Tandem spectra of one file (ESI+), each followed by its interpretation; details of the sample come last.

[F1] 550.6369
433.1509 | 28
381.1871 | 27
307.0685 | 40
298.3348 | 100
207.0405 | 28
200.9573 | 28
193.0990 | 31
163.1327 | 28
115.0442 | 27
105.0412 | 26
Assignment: Formula: undetermined. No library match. tR 7.8 min.

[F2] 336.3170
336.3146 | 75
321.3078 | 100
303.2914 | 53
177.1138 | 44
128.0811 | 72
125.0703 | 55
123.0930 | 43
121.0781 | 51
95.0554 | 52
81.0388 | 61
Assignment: Formula: undetermined. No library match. tR 7.8 min.

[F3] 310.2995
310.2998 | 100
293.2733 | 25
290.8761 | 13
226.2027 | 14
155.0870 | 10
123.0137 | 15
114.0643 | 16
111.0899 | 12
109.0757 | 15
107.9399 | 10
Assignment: Formula: undetermined. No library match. tR 7.7 min.

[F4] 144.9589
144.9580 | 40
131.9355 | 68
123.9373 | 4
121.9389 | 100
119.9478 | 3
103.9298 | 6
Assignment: Likely inorganic or metal-containing ion. tR 7.7 min.

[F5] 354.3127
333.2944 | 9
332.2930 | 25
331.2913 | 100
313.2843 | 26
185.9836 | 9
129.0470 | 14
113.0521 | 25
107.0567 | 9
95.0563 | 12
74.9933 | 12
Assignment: Formula: undetermined. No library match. tR 7.8 min.

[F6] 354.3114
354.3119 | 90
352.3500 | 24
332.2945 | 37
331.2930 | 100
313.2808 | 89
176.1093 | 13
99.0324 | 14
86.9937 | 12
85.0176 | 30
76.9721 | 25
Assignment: Formula: undetermined. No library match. tR 7.5 min.

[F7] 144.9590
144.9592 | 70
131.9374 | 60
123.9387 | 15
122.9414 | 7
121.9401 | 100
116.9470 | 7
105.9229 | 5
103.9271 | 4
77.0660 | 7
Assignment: Likely inorganic or metal-containing ion. tR 7.8 min.

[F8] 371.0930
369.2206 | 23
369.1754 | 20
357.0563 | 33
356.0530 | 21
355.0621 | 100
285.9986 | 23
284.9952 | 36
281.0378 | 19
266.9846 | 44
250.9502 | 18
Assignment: Formula: undetermined. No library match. tR 7.4 min.

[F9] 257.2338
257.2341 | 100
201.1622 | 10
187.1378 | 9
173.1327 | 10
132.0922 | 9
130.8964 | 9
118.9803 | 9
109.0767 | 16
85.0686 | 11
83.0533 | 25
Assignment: Formula: undetermined. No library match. tR 7.4 min.

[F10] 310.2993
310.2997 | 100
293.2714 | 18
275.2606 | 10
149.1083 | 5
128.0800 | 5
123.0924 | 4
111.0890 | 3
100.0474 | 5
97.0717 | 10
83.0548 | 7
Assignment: Precursor loses NH3 to 293.2714, H2O + NH3 to 275.2606. Formula: undetermined. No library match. tR 7.7 min.

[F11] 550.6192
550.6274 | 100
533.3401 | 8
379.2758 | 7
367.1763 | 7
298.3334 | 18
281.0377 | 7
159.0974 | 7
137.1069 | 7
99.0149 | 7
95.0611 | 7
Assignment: Formula: undetermined. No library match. tR 7.7 min.

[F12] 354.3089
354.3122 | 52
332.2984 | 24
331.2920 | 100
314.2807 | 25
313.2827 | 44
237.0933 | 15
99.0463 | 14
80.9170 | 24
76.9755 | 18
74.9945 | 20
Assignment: Formula: undetermined. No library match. tR 7.8 min.

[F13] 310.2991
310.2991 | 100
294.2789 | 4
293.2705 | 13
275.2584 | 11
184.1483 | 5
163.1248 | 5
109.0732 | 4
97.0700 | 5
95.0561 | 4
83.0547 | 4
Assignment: Precursor loses NH3 to 293.2705. Formula: undetermined. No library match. tR 7.7 min.

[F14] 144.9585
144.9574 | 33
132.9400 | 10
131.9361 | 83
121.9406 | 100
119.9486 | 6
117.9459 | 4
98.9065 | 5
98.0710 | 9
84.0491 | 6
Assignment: Likely inorganic or metal-containing ion. tR 7.9 min.

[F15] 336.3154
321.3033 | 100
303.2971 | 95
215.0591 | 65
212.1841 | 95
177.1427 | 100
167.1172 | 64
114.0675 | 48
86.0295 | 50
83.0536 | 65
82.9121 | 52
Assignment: Formula: undetermined. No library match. tR 7.8 min.

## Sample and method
Mass spectrometer: maXis
Run type: blank
Dataset: 20200205 FecalKit LCMS Evaluation
